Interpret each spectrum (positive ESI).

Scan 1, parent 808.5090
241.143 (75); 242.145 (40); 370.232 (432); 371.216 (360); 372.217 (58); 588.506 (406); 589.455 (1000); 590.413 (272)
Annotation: Best ion formula, uncertain: C48H69N3NaO6+. The selected precursor is its M+2 isotope peak. Eluted at 2760 s.

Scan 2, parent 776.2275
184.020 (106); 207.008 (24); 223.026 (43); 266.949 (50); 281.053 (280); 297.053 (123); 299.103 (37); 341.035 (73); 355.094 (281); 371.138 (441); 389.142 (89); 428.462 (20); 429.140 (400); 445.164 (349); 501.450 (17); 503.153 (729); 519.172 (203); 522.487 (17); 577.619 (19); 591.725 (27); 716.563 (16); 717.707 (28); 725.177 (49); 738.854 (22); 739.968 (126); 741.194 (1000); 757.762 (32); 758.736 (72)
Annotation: Likely siloxane background ion. This scan alone may not settle the call. Eluted at 2767 s.

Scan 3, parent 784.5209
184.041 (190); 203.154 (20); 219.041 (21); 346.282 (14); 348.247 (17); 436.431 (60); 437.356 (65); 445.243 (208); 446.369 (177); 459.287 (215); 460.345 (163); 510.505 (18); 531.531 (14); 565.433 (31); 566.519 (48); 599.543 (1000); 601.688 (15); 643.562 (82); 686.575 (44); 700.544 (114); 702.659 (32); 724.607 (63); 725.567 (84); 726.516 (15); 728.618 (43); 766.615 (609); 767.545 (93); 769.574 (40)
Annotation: Best ion formula, uncertain: C48H70N3O6+. Another ion of the same compound would help confirm this. Eluted at 2756 s.

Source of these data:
Organism: Homo sapiens
Instrument: LTQ Orbitrap Velos
Study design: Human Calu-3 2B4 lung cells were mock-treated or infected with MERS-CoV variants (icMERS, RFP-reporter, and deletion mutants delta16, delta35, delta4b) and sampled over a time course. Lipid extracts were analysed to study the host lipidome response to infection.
Time: 3 hours
Treatment: MERS-CoV delta35 mutant infection
Material: Calu-3 2B4 cells
Method: lipidomics, positive mode
Data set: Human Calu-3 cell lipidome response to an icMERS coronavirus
